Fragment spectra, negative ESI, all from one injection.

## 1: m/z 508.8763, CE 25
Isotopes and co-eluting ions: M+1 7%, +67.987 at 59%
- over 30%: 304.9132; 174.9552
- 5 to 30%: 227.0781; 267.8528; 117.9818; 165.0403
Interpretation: Likely inorganic or metal-containing ion. Observed at 21.8 min.

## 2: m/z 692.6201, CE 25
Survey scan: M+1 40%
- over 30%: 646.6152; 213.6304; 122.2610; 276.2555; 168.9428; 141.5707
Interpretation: Composition C43H82NO5-; not identified further. Much of the strong signal is not assigned to this ion. Observed at 21.8 min.

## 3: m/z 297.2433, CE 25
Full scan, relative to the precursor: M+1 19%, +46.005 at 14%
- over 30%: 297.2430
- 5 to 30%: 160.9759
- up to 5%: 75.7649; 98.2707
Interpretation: Composition C18H33O3-; not identified further. This scan alone may not settle the call. Observed at 21.8 min.

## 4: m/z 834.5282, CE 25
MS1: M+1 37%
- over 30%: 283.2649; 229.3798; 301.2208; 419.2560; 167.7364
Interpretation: Composition C46H77NO10P-; not identified further. This scan alone may not settle the call. Much of the strong signal is not assigned to this ion. Observed at 21.8 min.

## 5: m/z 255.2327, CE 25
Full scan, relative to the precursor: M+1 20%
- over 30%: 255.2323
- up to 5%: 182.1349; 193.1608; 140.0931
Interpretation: Ion formula probably C16H31O2-. May be an in-source fragment. Observed at 21.8 min.

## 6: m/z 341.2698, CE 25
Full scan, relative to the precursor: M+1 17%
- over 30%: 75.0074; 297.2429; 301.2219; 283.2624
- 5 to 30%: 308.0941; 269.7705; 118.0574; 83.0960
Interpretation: Ion formula probably C20H37O4-. This scan alone may not settle the call. Observed at 21.9 min.

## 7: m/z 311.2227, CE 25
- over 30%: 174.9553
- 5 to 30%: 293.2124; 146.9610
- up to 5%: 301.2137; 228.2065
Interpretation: Ion formula probably C18H31O4-. Much of the strong signal is not assigned to this ion. The spectrum may be mixed. Observed at 21.9 min.

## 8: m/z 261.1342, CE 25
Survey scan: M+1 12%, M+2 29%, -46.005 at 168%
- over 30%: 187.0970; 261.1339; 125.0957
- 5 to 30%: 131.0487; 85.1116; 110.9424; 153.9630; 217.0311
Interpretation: Ion formula probably C12H21O6-. Observed at 21.9 min.

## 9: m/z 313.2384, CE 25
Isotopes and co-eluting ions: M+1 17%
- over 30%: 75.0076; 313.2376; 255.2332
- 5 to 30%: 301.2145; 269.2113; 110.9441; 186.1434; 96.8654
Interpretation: C18H33O4-; most likely C18H34O4 as [M-H]-. No structure assigned. Observed at 21.9 min.

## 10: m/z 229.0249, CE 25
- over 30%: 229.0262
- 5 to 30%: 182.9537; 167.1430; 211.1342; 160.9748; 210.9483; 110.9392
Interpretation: Likely inorganic or metal-containing ion. The spectrum may be mixed. Observed at 21.9 min.

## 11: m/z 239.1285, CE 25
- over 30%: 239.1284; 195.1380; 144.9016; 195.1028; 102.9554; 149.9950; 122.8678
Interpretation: Ion formula probably C13H19O4-. This scan alone may not settle the call. The spectrum may be mixed. Observed at 21.9 min.

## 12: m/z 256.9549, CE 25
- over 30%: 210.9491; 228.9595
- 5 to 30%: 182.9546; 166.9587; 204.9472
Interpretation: Likely inorganic or metal-containing ion. The spectrum may be mixed. Observed at 21.9 min.

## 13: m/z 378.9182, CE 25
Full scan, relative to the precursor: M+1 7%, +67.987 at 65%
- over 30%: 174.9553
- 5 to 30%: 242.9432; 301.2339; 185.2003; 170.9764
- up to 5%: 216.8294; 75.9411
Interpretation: Likely inorganic or metal-containing ion. This scan alone may not settle the call. Observed at 21.9 min.

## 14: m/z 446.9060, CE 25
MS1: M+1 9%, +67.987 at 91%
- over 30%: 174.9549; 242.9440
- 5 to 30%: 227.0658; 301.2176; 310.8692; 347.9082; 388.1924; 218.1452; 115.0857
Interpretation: Likely inorganic or metal-containing ion. Observed at 21.9 min.

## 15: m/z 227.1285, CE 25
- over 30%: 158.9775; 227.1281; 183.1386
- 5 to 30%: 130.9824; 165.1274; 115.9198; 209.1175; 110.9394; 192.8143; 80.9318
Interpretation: Composition C12H19O4-; not identified further. The spectrum may be mixed. Observed at 22.0 min.

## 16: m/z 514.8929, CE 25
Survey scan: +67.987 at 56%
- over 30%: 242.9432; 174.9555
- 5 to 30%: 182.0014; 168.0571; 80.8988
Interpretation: Likely inorganic or metal-containing ion. This scan alone may not settle the call. Observed at 22.0 min.

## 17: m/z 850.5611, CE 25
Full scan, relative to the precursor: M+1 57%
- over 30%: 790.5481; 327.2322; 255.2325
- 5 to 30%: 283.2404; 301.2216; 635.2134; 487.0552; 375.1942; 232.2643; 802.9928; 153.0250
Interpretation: Composition C47H81NO10P-; not identified further. Observed at 22.0 min.

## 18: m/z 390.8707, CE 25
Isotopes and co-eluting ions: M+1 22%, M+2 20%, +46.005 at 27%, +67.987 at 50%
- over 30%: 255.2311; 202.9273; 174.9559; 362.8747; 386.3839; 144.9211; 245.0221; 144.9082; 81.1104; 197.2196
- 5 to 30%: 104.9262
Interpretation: Likely inorganic or metal-containing ion. Observed at 22.0 min.

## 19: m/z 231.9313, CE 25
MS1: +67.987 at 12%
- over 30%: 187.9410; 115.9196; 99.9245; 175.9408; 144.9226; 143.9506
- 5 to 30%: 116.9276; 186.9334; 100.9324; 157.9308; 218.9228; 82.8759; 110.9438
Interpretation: Likely inorganic or metal-containing ion. Observed at 22.0 min.

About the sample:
Organism or sample type: Mus musculus
Instrument: Thermo Q Exactive Plus Orbitrap
Preparation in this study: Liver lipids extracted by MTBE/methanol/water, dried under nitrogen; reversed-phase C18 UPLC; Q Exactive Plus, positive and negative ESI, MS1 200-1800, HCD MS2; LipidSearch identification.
Method: negative mode, reversed phase C18
Material: liver
Genotype: wild type
Treatment: 24 h fasting, no NAC
Sample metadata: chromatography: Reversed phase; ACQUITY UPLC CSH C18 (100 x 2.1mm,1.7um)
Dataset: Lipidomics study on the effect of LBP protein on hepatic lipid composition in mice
